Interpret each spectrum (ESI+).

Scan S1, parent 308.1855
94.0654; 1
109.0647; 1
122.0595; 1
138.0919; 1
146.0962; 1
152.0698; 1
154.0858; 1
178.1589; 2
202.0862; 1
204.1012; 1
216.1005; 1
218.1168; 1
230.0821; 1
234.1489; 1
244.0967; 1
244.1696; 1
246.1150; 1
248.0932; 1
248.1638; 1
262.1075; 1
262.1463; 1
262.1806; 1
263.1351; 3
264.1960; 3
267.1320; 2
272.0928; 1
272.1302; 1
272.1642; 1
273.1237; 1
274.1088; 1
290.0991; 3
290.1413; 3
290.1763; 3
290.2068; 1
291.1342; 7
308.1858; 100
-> The ion is C17H26NO4+. This scan alone may not settle the call. tR 3.3 min.

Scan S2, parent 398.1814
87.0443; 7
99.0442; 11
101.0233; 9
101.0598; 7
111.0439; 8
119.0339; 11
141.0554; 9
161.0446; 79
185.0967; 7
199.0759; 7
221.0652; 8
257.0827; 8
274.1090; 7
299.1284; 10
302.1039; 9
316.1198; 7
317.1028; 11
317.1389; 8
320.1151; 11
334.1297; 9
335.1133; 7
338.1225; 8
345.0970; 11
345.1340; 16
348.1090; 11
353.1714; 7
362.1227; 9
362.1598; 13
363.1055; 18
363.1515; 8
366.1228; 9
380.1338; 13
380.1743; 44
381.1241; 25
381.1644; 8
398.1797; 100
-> Best ion formula, uncertain: C19H28NO8+. This scan alone may not settle the call. Estimated probability 0.86. tR 3.3 min.
Annotated peaks: 398.1797 precursor; 362.1598 C19H24NO6+; 345.1340 C19H21O6+; 338.1225 C16H20NO7+; 335.1133 C17H19O7+; 334.1297 C17H20NO6+; 317.1389 C18H21O5+; 317.1028 C17H17O6+; 299.1284 C18H19O4+; 221.0652 C8H13O7+; 199.0759 C13H11O2+; 185.0967 C13H13O+; 161.0446 C6H9O5+; 141.0554 C7H9O3+; 119.0339 C4H7O4+; 111.0439 C6H7O2+; 101.0598 C5H9O2+; 101.0233 C4H5O3+; 99.0442 C5H7O2+; 87.0443 C4H7O2+

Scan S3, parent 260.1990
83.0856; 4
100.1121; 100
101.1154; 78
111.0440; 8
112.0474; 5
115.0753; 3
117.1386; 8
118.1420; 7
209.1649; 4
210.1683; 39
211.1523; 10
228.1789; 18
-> Small ions: 100.1121 C6H14N+. tR 3.2 min.

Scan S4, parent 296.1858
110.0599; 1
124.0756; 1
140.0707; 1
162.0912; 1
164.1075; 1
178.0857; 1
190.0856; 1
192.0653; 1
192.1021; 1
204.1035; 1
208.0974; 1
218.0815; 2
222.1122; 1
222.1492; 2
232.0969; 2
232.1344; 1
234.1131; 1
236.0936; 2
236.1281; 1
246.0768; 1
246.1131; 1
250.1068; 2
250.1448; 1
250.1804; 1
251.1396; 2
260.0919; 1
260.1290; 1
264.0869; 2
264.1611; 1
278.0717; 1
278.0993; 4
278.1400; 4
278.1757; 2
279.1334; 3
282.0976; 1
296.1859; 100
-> Best ion formula, uncertain: C16H26NO4+. tR 3.2 min.

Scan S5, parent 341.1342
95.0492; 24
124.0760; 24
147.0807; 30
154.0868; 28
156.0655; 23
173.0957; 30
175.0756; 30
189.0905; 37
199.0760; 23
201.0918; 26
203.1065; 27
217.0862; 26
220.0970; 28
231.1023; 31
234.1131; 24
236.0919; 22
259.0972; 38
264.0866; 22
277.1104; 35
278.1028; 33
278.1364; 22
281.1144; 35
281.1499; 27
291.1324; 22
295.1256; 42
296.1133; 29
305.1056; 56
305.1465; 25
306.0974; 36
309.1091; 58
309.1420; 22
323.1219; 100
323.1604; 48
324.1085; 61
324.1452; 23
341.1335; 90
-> Best ion formula, uncertain: C15H21N2O7+. This ion alone may not settle the call. Estimated probability 0.85. tR 3.2 min.
Annotated peaks: 341.1335 precursor; 324.1085 C15H18NO7+; 309.1091 C14H17N2O6+; 306.0974 C15H16NO6+; 296.1133 C14H18NO6+; 278.1028 C14H16NO5+; 264.0866 C13H14NO5+; 236.0919 C12H14NO4+; 234.1131 C13H16NO3+; 231.1023 C14H15O3+; 220.0970 C12H14NO3+; 217.0862 C13H13O3+; 203.1065 C13H15O2+; 201.0918 C13H13O2+; 199.0760 C13H11O2+; 189.0905 C12H13O2+; 175.0756 C11H11O2+; 173.0957 C12H13O+; 156.0655 C7H10NO3+; 154.0868 C8H12NO2+; 147.0807 C10H11O+; 124.0760 C7H10NO+; 95.0492 C6H7O+

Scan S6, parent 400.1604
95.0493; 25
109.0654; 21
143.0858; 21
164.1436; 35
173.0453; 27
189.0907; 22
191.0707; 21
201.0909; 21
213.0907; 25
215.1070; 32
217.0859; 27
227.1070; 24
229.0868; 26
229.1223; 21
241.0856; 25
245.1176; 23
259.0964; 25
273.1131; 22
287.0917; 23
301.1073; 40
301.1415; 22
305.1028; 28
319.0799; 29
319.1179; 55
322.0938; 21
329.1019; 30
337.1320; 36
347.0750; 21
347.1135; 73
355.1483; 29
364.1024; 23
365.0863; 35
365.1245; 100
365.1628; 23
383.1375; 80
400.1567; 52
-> Best ion formula, uncertain: C18H26NO9+. This ion alone may not settle the call. Estimated probability 0.85. tR 3.3 min.
Annotated peaks: 400.1567 precursor; 347.1135 C18H19O7+; 329.1019 C18H17O6+; 319.1179 C17H19O6+; 305.1028 C16H17O6+; 301.1073 C17H17O5+; 287.0917 C16H15O5+; 259.0964 C15H15O4+; 245.1176 C15H17O3+; 241.0856 C15H13O3+; 229.1223 C15H17O2+; 227.1070 C15H15O2+; 217.0859 C13H13O3+; 215.1070 C14H15O2+; 213.0907 C14H13O2+; 201.0909 C13H13O2+; 191.0707 C11H11O3+; 189.0907 C12H13O2+; 173.0453 C7H9O5+; 164.1436 C11H18N+; 143.0858 C11H11+; 109.0654 C7H9O+; 95.0493 C6H7O+

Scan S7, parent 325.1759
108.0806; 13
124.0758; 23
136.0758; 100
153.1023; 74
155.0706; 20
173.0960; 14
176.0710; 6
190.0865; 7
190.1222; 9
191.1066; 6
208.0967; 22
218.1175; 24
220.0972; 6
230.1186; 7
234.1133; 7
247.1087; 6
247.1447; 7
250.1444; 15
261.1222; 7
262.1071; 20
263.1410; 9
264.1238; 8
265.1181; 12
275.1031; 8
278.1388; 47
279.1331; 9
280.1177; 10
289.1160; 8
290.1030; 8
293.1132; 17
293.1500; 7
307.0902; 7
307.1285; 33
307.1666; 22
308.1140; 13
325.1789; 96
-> Neutral losses: H2O to 307.1666, C2H7N to 280.1177, C2H5NO2 to 250.1444. Ranked ion formulas (unconfirmed): C16H25N2O5+ (score 0.84, explains 77%). The first would be C16H24N2O5 as [M+H]+. If C16H25N2O5+: fragments: 293.1500 C15H21N2O4+, 280.1177 C14H18NO5+, 279.1331 C14H19N2O4+, 278.1388 C15H20NO4+, 265.1181 C13H17N2O4+, 264.1238 C14H18NO4+, 262.1071 C14H16NO4+, 250.1444 C14H20NO3+, 247.1447 C14H19N2O2+, 247.1087 C13H15N2O3+, 234.1133 C13H16NO3+, 220.0972 C12H14NO3+, 218.1175 C13H16NO2+, 208.0967 C11H14NO3+, 191.1066 C12H15O2+, 190.1222 C12H16NO+, 190.0865 C11H12NO2+, 176.0710 C10H10NO2+, 173.0960 C12H13O+, 155.0706 C8H11O3+, 153.1023 C8H13N2O+, 136.0758 C8H10NO+, 124.0758 C7H10NO+, 108.0806 C7H10N+. tR 3.1 min.

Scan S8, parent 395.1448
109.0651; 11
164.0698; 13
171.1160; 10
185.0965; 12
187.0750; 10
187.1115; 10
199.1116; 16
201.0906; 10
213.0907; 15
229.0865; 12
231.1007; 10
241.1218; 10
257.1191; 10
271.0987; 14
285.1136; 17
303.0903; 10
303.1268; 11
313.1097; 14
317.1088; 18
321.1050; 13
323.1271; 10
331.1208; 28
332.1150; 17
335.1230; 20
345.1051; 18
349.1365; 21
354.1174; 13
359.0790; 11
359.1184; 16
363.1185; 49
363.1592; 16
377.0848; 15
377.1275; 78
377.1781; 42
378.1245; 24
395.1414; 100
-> Neutral losses: CH4O to 363.1185, C2H4O2 to 335.1230. Small ions: 109.0651 C7H9O+. tR 3.2 min.

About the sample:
Source given for the study: environmental samples
Mass spectrometer: Q Exactive
Study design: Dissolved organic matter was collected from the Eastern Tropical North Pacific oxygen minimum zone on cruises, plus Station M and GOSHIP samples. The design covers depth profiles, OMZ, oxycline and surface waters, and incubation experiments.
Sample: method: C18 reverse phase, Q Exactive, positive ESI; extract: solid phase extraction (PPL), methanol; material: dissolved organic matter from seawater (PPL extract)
Project: Lab ETNP 2017 and 2018
